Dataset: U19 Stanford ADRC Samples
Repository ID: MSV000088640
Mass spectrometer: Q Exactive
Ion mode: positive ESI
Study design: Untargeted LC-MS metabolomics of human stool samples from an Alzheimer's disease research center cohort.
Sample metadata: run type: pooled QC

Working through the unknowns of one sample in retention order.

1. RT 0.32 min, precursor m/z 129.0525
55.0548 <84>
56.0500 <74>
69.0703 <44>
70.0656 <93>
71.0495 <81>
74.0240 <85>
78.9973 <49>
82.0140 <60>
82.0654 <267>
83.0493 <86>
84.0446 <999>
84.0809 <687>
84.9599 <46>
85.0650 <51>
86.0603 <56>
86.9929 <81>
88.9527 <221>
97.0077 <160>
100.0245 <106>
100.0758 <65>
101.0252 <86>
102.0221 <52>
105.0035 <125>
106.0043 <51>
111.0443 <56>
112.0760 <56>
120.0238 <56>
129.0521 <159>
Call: Fragments with one fitting formula: 84.0446 C4H6NO+, 74.0240 C2H4NO2+, 56.0500 C3H6N+. Often a marker: 84.0446 (glutamate or glutamine fragment); isomers are possible.

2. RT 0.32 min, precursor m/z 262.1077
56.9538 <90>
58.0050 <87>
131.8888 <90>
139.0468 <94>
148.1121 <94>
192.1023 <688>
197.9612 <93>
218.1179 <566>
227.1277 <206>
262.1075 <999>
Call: Best ion formula, uncertain: C14H16NO4+.
Chance of each structure for C14H15NO4 [M+H]+: 7-(diethylamino)-4-hydroxy-2-oxochromene-3-carbaldehyde, CCN(CC)c1ccc2c(O)c(C=O)c(=O)oc2c1: 8%; CCOc1ccc(C=C2N=C(C)OC2=O)cc1OC: 4%; none of these: 88%
Fragment ions: 262.1075 C14H16NO4+ (precursor); 218.1179 C13H16NO2+ (loss of CO2); 192.1023 C11H14NO2+ (loss of C3H2O2); 148.1121 C10H14N+

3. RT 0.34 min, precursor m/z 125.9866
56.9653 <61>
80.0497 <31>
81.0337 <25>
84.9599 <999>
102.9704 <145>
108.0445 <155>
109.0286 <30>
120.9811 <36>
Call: Reads as calcium adduct ion (CaC3H4NO2+).

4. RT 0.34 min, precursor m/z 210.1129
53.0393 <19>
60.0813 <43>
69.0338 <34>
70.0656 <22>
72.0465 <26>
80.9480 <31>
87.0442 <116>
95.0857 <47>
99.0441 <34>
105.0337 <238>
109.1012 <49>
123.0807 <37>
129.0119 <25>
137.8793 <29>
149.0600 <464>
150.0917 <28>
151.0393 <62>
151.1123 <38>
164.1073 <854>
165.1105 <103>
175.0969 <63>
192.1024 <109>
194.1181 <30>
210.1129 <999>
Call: Likely formula C11H15NO3 ([M+H]+, ion C11H16NO3+). A better scan would help confirm this.
Fragment ions: 210.1129 C11H16NO3+ (precursor); 192.1024 C11H14NO2+ (loss of H2O); 164.1073 C10H14NO+ (loss of CH2O2); 151.1123 C10H15O+ (loss of CHNO2); 151.0393 C8H7O3+ (loss of C3H9N); 149.0600 C9H9O2+ (loss of C2H7NO); 123.0807 C8H11O+ (loss of C3H5NO2); 109.1012 C8H13+; 105.0337 C7H5O+; 95.0857 C7H11+; 87.0442 C4H7O2+; 69.0338 C4H5O+; 60.0813 C3H10N+

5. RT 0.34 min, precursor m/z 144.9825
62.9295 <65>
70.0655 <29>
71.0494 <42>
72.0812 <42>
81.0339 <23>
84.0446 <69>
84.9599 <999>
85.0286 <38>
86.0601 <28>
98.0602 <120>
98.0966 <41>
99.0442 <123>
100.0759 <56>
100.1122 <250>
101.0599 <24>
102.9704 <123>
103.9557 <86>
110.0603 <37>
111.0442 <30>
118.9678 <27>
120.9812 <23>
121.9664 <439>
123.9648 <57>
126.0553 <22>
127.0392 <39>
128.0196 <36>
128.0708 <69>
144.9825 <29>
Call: Reads as inorganic or metal-containing ion. A better scan would help confirm this.

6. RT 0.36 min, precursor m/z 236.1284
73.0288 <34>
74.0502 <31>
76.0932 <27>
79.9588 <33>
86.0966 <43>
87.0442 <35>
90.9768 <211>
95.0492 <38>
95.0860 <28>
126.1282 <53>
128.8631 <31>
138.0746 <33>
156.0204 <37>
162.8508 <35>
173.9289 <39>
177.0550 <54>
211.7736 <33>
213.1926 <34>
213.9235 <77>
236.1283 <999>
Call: Best ion formula, uncertain: C13H18NO3+. A better scan would help confirm this.

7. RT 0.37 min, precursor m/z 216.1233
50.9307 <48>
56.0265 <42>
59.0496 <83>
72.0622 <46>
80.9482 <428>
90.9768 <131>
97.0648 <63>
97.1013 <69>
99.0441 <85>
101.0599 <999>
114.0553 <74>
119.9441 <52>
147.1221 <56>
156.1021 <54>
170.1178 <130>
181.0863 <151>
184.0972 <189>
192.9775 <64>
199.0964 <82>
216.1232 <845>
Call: Tentatively 1-(4-methoxy-4-oxobutyl)pyrrolidine-2-carboxylic acid, COC(=O)CCCN1CCCC1C(=O)O (C10H17NO4, [M+H]+). Class: Carboxylic acids and derivatives.
Chance of each structure for C10H17NO4 [M+H]+: 1-(4-methoxy-4-oxobutyl)pyrrolidine-2-carboxylic acid, COC(=O)CCCN1CCCC1C(=O)O: 62%; none of these: 38%
Fragment ions: 216.1232 C10H18NO4+ (precursor); 199.0964 C10H15O4+ (loss of NH3); 184.0972 C9H14NO3+ (loss of CH4O); 181.0863 C10H13O3+ (loss of H2O + NH3); 170.1178 C9H16NO2+ (loss of CH2O2); 156.1021 C8H14NO2+ (loss of C2H4O2); 114.0553 C5H8NO2+; 101.0599 C5H9O2+; 99.0441 C5H7O2+; 97.1013 C7H13+; 97.0648 C6H9O+; 59.0496 C3H7O+

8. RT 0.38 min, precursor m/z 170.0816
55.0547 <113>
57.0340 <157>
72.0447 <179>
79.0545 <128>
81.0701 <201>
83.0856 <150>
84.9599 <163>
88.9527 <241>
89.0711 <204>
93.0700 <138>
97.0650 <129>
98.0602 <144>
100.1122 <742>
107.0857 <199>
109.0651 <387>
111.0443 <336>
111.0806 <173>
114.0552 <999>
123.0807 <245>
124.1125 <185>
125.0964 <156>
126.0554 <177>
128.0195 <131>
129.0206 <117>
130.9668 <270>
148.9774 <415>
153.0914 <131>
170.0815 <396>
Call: Composition C8H12NO3+; not identified further. A better scan would help confirm this.
Fragment ions: 170.0815 C8H12NO3+ (precursor); 126.0554 C6H8NO2+ (loss of C2H4O); 114.0552 C5H8NO2+ (loss of C3H4O); 111.0806 C7H11O+ (loss of CHNO2); 111.0443 C6H7O2+ (loss of C2H5NO); 109.0651 C7H9O+ (loss of CH3NO2); 98.0602 C5H8NO+ (loss of C3H4O2); 97.0650 C6H9O+ (loss of C2H3NO2); 93.0700 C7H9+ (loss of CH3NO3); 83.0856 C6H11+ (loss of C2HNO3); 81.0701 C6H9+ (loss of C2H3NO3); 79.0545 C6H7+ (loss of C2H5NO3); 72.0447 C3H6NO+ (loss of C5H6O2); 57.0340 C3H5O+; 55.0547 C4H7+

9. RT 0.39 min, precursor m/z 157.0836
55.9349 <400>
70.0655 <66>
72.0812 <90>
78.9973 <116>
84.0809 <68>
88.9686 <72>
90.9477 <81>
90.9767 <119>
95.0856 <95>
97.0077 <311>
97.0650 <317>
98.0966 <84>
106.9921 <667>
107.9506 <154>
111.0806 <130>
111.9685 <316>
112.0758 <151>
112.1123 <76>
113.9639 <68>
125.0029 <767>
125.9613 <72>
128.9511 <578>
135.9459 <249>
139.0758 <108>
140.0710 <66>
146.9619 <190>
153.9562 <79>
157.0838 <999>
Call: Best ion formula, uncertain: C6H14NaO3+. A better scan would help confirm this. Some main peaks are unassigned, so the spectrum may be mixed.

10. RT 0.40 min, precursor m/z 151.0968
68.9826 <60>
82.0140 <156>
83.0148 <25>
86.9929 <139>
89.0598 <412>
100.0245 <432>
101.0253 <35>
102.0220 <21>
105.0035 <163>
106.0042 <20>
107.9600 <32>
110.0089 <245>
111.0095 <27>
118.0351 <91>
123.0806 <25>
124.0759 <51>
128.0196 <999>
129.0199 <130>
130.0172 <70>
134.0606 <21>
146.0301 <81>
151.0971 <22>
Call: Composition C6H15O4+; not identified further. Some main peaks are unassigned, so the spectrum may be mixed.

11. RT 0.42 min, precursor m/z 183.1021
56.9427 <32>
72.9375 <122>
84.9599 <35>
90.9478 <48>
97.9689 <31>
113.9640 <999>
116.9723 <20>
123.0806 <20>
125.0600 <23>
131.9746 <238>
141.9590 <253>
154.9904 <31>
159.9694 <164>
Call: Reads as inorganic or metal-containing ion.

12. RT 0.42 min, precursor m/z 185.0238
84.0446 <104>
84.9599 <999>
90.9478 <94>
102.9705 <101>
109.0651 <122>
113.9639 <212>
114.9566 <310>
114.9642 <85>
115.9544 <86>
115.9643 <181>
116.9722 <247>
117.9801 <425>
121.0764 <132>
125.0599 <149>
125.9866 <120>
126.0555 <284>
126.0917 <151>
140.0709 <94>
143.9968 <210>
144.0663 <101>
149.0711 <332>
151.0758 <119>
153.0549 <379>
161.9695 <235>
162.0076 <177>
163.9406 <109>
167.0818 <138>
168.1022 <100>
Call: Unknown.

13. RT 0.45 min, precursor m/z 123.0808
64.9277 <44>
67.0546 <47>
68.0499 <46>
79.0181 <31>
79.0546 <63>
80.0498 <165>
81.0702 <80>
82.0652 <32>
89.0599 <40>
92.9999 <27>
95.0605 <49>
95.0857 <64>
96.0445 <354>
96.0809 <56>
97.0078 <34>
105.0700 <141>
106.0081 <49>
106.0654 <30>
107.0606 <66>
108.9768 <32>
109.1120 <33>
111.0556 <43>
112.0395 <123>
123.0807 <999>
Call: Composition C8H11O+; not identified further.

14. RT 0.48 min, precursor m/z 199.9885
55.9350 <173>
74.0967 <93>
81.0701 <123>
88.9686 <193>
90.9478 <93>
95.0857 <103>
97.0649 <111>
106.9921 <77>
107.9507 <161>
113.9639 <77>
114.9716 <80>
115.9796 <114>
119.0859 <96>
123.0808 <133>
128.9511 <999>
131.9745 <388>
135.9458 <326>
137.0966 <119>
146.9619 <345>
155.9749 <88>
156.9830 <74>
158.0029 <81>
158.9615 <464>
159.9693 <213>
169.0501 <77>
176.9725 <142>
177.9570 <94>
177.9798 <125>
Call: Reads as inorganic or metal-containing ion.

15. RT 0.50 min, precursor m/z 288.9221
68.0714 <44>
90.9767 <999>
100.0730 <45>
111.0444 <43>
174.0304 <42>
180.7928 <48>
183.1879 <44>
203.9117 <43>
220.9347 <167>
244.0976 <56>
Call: Reads as inorganic or metal-containing ion. A better scan would help confirm this.
